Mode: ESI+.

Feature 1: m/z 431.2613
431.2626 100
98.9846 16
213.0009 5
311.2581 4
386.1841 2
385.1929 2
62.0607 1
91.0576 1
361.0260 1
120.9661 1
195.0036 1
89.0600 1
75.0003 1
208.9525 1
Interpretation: Likely formula C20H40O8 ([M+Na]+, ion C20H40NaO8+). Another ion of the same compound would help confirm this. Elutes at 19.9 min.
Assigned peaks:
- 431.2626: C20H40NaO8+ precursor
- 311.2581: C19H35O3+ (CH5NaO5 lost)
- 89.0600: C4H9O2+

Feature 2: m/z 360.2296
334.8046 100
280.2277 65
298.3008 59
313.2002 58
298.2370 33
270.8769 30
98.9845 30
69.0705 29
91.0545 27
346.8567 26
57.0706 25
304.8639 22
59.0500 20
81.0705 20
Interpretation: Ion formula C20H35KNO2+; adduct and structure open. Another ion of the same compound would help confirm this. Elutes at 19.9 min.

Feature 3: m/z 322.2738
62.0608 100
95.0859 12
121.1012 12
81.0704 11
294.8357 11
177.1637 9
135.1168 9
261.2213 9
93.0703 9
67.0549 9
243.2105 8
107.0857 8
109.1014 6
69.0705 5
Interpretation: Tentatively the lipid NAE 18:3 (C20H35NO2, [M+H]+). Elutes at 20.0 min.
Assigned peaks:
- 261.2213: C18H29O+ (C2H7NO lost)
- 243.2105: C18H27+ (C2H9NO2 lost)
- 177.1637: C13H21+ (C7H15NO2 lost)
- 135.1168: C10H15+ (C10H21NO2 lost)
- 121.1012: C9H13+
- 109.1014: C8H13+
- 107.0857: C8H11+
- 95.0859: C7H11+
- 93.0703: C7H9+
- 81.0704: C6H9+
- 69.0705: C5H9+
- 67.0549: C5H7+
- 62.0608: C2H8NO+

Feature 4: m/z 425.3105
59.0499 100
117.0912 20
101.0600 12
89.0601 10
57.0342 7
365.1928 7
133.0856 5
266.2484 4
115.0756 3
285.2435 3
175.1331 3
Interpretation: Likely PPG (7), CC(O)COC(C)COC(C)COC(C)COC(C)COC(C)COC(C)CO (C21H44O8, [M+H]+). Elutes at 20.0 min.
Possible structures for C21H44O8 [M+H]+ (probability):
- PPG (7), CC(O)COC(C)COC(C)COC(C)COC(C)COC(C)COC(C)CO, p=0.71
- other, p=0.29
Assigned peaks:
- 133.0856: C6H13O3+
- 117.0912: C6H13O2+
- 101.0600: C5H9O2+
- 89.0601: C4H9O2+
- 59.0499: C3H7O+
- 57.0342: C3H5O+

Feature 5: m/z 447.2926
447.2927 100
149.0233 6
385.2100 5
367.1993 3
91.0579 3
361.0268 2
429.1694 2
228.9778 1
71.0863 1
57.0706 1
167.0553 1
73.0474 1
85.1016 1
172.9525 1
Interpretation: Ion formula C21H44NaO8+; adduct and structure open. Another ion of the same compound would help confirm this. Elutes at 20.0 min.

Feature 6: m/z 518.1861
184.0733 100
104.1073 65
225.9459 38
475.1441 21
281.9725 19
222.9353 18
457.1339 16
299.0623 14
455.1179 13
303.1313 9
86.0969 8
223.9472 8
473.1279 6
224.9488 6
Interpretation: Fragments with one fitting formula: 104.1073 C5H14NO+, 86.0969 C5H12N+. Possible markers: 104.1073 (choline). Elutes at 20.0 min.

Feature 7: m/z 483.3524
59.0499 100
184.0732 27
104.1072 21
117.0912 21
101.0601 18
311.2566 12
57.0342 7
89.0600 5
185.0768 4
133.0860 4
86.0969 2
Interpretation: Tentatively CC(O)COC(C)COC(C)COC(C)COCC(C)OCC(C)OCC(C)OCC(C)O or a related isomer (C24H50O9, [M+H]+). Elutes at 20.0 min.
Possible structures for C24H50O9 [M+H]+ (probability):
- PPG (8), CC(O)COC(C)COC(C)COC(C)COC(C)COC(C)COC(C)COC(C)CO, p=0.30
- CC(O)COC(C)COC(C)COC(C)COCC(C)OCC(C)OCC(C)OCC(C)O, p=0.09
- other, p=0.61
Assigned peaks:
- 184.0732: C9H12O4+•
- 133.0860: C6H13O3+
- 117.0912: C6H13O2+
- 101.0601: C5H9O2+
- 89.0600: C4H9O2+
- 59.0499: C3H7O+
- 57.0342: C3H5O+

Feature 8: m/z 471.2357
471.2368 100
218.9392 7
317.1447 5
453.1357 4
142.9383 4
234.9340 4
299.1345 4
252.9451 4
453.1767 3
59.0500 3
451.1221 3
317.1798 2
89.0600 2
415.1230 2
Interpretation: Fragments with one fitting formula: 89.0600 C4H9O2+. Possible markers: 89.0600 (polyethylene glycol unit). Elutes at 20.0 min.

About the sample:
Organism: Bathymodiolus gladius
Mass spectrometer: Q Exactive
Preparation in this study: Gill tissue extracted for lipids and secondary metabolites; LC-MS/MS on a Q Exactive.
Material: gill tissue
Title: Bathymodiolus comp
Tags: metabolomics
